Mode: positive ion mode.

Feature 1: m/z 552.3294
57.034 ... 97 (C3H5O+) | 69.070 ... 37 | 71.050 ... 37 | 79.055 ... 23 | 81.070 ... 36 | 83.086 ... 40 | 84.081 ... 51 (C5H10N+) | 87.044 ... 470 (C4H7O2+) | 95.086 ... 46 (C7H11+) | 97.101 ... 26 |
99.044 ... 32 | 107.085 ... 22 | 115.039 ... 593 (C5H7O3+) | 133.049 ... 25 | 143.070 ... 32 | 171.065 ... 43 (C8H11O4+) | 184.073 ... 26 | 189.076 ... 923 (C8H13O5+) | 266.284 ... 666 (C18H36N+) | 269.045 ... 33 |
279.269 ... 26 | 351.943 ... 24 | 364.261 ... 999 (C18H39NO4P+) | 365.266 ... 88 | 411.313 ... 88
Assignment: Tentative composition C26H51NO9P+. Eluted at 6.5 min.

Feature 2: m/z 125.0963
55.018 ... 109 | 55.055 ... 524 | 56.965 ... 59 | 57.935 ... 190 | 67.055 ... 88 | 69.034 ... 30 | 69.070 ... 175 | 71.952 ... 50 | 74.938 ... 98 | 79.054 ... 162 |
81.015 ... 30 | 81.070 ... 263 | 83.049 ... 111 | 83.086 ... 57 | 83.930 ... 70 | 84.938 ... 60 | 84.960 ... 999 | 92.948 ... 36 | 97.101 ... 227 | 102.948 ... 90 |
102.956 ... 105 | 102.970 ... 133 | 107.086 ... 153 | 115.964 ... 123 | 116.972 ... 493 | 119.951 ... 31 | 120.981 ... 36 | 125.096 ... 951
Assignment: Composition C8H13O+; not identified further. May be an in-source fragment. Eluted at 6.5 min.

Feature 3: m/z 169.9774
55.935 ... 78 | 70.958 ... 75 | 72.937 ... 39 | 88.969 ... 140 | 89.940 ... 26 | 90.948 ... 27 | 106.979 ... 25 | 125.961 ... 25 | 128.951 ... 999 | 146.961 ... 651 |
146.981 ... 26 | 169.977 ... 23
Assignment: Reads as inorganic or metal-containing ion. Eluted at 6.6 min.

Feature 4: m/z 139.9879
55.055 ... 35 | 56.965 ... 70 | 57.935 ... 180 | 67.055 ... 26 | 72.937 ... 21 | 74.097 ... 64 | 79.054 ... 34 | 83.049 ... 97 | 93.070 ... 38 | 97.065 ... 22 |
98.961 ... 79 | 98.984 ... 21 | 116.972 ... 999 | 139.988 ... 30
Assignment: Reads as inorganic or metal-containing ion. This scan alone may not settle the call. Eluted at 6.6 min.

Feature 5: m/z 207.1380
67.055 ... 104 (C5H7+) | 79.054 ... 83 (C6H7+) | 81.070 ... 121 (C6H9+) | 84.960 ... 134 | 91.054 ... 105 (C7H7+) | 93.070 ... 154 (C7H9+) | 95.049 ... 90 (C6H7O+) | 95.086 ... 82 (C7H11+) | 105.070 ... 135 (C8H9+) | 107.086 ... 116 (C8H11+) |
109.101 ... 57 (C8H13+ (loss of C5H6O2)) | 115.964 ... 999 | 116.972 ... 50 | 119.086 ... 141 (C9H11+ (loss of C4H8O2)) | 121.101 ... 29 | 129.070 ... 58 (C10H9+ (loss of C3H10O2)) | 133.101 ... 186 (C10H13+ (loss of C3H6O2)) | 133.975 ... 236 | 145.101 ... 27 | 147.117 ... 337 (C11H15+ (loss of C2H4O2)) |
157.102 ... 27 | 161.133 ... 177 (C12H17+ (loss of CH2O2)) | 165.991 ... 71 | 171.117 ... 63 (C13H15+ (loss of 2 H2O)) | 184.001 ... 89 | 189.128 ... 94 (C13H17O+ (loss of H2O)) | 189.164 ... 72 | 207.138 ... 153 (C13H19O2+ precursor)
Assignment: Tentative composition C13H19O2+. Eluted at 6.6 min.

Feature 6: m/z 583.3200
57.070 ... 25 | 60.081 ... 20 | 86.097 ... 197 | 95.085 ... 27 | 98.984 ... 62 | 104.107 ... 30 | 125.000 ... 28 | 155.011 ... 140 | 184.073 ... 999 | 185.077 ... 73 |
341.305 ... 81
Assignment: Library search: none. Tentative formulas, best first: C27H48N2NaO10+ (score 0.12, explains 89%). Low-mass fragments fit 86.097 C5H12N+. Eluted at 6.6 min.

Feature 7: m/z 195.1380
67.055 ... 289 (C5H7+) | 69.070 ... 87 (C5H9+) | 72.937 ... 196 | 79.054 ... 202 (C6H7+) | 81.034 ... 187 (C5H5O+) | 81.070 ... 516 (C6H9+) | 83.049 ... 96 (C5H7O+) | 91.054 ... 133 (C7H7+) | 93.070 ... 407 (C7H9+) | 95.086 ... 270 (C7H11+) |
97.065 ... 100 (C6H9O+ (loss of C6H10O)) | 107.086 ... 174 (C8H11+ (loss of C4H8O2)) | 112.967 ... 116 | 113.964 ... 999 | 117.070 ... 101 (C9H9+ (loss of C3H10O2)) | 121.065 ... 116 (C8H9O+ (loss of C4H10O)) | 121.101 ... 101 (C9H13+ (loss of C3H6O2)) | 130.967 ... 176 | 131.086 ... 89 (C10H11+ (loss of C2H8O2)) | 131.974 ... 444 |
133.101 ... 157 (C10H13+ (loss of C2H6O2)) | 135.044 ... 107 | 135.117 ... 400 (C10H15+ (loss of C2H4O2)) | 148.977 ... 387 | 149.133 ... 198 (C11H17+ (loss of CH2O2)) | 159.117 ... 168 (C12H15+ (loss of 2 H2O)) | 177.127 ... 169 (C12H17O+ (loss of H2O)) | 195.138 ... 288 (C12H19O2+ precursor)
Assignment: C12H19O2+; most likely C12H18O2 as [M+H]+. No structure assigned. Likely class: Lactones. Eluted at 6.6 min.

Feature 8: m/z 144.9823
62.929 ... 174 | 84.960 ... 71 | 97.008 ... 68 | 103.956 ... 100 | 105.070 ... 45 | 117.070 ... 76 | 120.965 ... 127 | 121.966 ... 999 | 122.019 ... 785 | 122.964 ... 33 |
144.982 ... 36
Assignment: Reads as inorganic or metal-containing ion. Eluted at 6.6 min.

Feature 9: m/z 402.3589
58.909 ... 25 | 62.950 ... 26 | 81.071 ... 29 | 85.029 ... 190 (C4H5O2+) | 102.128 ... 32 | 283.263 ... 999 (C18H35O2+) | 284.267 ... 67 | 297.065 ... 36 | 402.358 ... 215 (C23H48NO4+ precursor)
Assignment: Tentative composition C23H48NO4+. Eluted at 6.6 min.

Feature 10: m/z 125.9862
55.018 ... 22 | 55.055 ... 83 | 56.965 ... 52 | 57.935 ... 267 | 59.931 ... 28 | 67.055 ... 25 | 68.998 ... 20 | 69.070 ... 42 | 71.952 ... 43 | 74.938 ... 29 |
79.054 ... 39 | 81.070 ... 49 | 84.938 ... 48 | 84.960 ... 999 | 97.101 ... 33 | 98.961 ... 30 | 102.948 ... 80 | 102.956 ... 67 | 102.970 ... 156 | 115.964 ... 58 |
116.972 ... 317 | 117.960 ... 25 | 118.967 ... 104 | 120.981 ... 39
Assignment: Reads as inorganic or metal-containing ion. Eluted at 6.6 min.

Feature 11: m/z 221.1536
55.055 ... 59 (C4H7+) | 67.055 ... 65 (C5H7+) | 79.054 ... 295 (C6H7+) | 81.070 ... 361 (C6H9+) | 91.054 ... 85 (C7H7+) | 93.070 ... 570 (C7H9+) | 95.049 ... 64 (C6H7O+) | 95.086 ... 91 (C7H11+) | 105.070 ... 190 (C8H9+) | 107.086 ... 484 (C8H11+) |
109.101 ... 60 (C8H13+) | 113.964 ... 58 | 119.086 ... 273 (C9H11+) | 121.066 ... 49 | 121.101 ... 172 (C9H13+) | 123.117 ... 55 (C9H15+ (loss of C5H6O2)) | 133.102 ... 72 (C10H13+ (loss of C4H8O2)) | 138.959 ... 303 | 147.117 ... 282 (C11H15+ (loss of C3H6O2)) | 156.970 ... 999 |
161.133 ... 292 (C12H17+ (loss of C2H4O2)) | 171.117 ... 50 (C13H15+ (loss of CH6O2)) | 175.028 ... 194 | 175.148 ... 95 (C13H19+ (loss of CH2O2)) | 185.132 ... 153 (C14H17+ (loss of 2 H2O)) | 199.064 ... 89 | 203.142 ... 70 (C14H19O+ (loss of H2O)) | 221.153 ... 363 (C14H21O2+ precursor)
Assignment: Composition C14H21O2+; not identified further. Eluted at 6.7 min.

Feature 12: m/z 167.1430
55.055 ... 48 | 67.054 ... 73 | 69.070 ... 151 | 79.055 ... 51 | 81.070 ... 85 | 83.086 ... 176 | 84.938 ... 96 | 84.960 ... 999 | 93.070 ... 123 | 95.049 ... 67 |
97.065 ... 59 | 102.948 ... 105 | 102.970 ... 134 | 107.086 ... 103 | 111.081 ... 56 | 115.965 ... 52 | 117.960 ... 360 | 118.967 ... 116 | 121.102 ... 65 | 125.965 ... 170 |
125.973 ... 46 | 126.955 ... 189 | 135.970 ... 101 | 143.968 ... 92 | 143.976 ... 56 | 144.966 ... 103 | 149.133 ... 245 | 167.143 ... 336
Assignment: Composition C11H19O+; not identified further. Some main peaks are unassigned, so the spectrum may be mixed. Eluted at 6.7 min.

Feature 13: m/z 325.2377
55.018 ... 216 (C3H3O+) | 55.055 ... 97 (C4H7+) | 59.994 ... 46 | 67.055 ... 89 (C5H7+) | 69.070 ... 103 (C5H9+) | 71.086 ... 104 (C5H11+) | 81.070 ... 104 (C6H9+) | 93.070 ... 103 (C7H9+) | 95.086 ... 248 (C7H11+) | 97.101 ... 71 (C7H13+) |
99.080 ... 104 (C6H11O+) | 109.101 ... 120 (C8H13+) | 111.080 ... 999 (C7H11O+) | 121.101 ... 129 (C9H13+) | 123.080 ... 63 (C8H11O+) | 131.086 ... 103 (C10H11+) | 137.096 ... 435 (C9H13O+) | 139.112 ... 76 (C9H15O+) | 151.112 ... 77 (C10H15O+) | 155.107 ... 78 (C9H15O2+) |
199.055 ... 52 | 253.317 ... 65 | 293.212 ... 73 (C18H29O3+ (loss of CH4O)) | 307.226 ... 222
Assignment: Tentatively the lipid FA 18:3;O2 methyl ester (C19H32O4, [M+H]+). Eluted at 6.7 min.

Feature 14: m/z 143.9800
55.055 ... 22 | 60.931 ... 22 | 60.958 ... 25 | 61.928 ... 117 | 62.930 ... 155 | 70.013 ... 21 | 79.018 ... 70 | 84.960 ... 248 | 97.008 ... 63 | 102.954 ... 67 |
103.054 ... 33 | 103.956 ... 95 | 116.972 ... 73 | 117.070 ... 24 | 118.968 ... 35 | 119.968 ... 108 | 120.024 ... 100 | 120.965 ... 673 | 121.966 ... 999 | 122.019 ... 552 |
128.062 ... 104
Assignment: Reads as inorganic or metal-containing ion. Eluted at 6.7 min.

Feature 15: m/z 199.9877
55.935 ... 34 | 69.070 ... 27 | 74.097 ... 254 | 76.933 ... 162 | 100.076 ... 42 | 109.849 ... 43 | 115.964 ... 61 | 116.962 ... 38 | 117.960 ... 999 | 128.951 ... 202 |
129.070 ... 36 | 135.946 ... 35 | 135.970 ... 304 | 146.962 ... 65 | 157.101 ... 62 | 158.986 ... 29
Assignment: Reads as inorganic or metal-containing ion. Eluted at 6.7 min.

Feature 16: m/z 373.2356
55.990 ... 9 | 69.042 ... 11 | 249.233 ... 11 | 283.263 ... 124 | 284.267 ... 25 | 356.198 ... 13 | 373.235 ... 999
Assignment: Tentative composition C21H34NaO4+. This scan alone may not settle the call. Eluted at 6.8 min.

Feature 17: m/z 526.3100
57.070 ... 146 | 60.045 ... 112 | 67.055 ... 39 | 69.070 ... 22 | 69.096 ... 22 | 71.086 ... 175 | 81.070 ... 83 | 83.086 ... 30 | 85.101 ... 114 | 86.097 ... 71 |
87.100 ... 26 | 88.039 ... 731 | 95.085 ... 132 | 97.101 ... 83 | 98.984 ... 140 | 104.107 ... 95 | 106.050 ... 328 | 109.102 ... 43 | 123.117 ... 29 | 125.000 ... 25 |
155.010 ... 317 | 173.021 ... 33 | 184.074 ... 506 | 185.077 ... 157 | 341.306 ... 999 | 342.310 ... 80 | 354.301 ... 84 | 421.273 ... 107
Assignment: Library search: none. No confident formula. Low-mass fragments fit 106.050 C3H8NO3+, 104.107 C5H14NO+, 97.101 C7H13+, 95.085 C7H11+, 88.039 C3H6NO2+, 86.097 C5H12N+, 85.101 C6H13+, 81.070 C6H9+, 71.086 C5H11+, 60.045 C2H6NO+, 57.070 C4H9+. Eluted at 6.8 min.

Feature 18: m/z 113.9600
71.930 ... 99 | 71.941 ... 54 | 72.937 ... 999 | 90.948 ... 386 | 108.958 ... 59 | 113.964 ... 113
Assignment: Reads as inorganic or metal-containing ion. Eluted at 6.8 min.

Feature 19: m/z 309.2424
55.055 ... 118 (C4H7+) | 67.055 ... 295 (C5H7+) | 69.070 ... 156 (C5H9+) | 71.086 ... 150 (C5H11+) | 79.054 ... 168 (C6H7+) | 81.070 ... 273 (C6H9+) | 83.086 ... 119 (C6H11+) | 93.070 ... 299 (C7H9+) | 95.049 ... 171 (C6H7O+) | 95.086 ... 220 (C7H11+) |
97.101 ... 139 (C7H13+) | 99.080 ... 92 (C6H11O+) | 105.070 ... 52 (C8H9+) | 107.085 ... 214 (C8H11+) | 109.101 ... 161 (C8H13+) | 111.080 ... 59 (C7H11O+) | 119.086 ... 105 (C9H11+) | 121.101 ... 162 (C9H13+) | 125.096 ... 143 (C8H13O+) | 133.101 ... 158 (C10H13+) |
135.117 ... 141 (C10H15+) | 139.112 ... 138 (C9H15O+) | 147.116 ... 88 (C11H15+) | 151.112 ... 131 (C10H15O+) | 161.133 ... 122 (C12H17+) | 165.128 ... 102 (C11H17O+) | 277.216 ... 999 (C18H29O2+ (loss of CH4O)) | 278.220 ... 57
Assignment: Tentatively the lipid FA 18:3;O methyl ester (C19H32O3, [M+H]+). Eluted at 6.8 min.

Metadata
Species: Mus musculus
Instrument: Q Exactive
Sample metadata: material: kidney; extract: methanol-water (1:1); method: C18 reverse phase, positive ESI, Q Exactive; sex: female
Data set: ABX 3D Mouse Plates 17-21
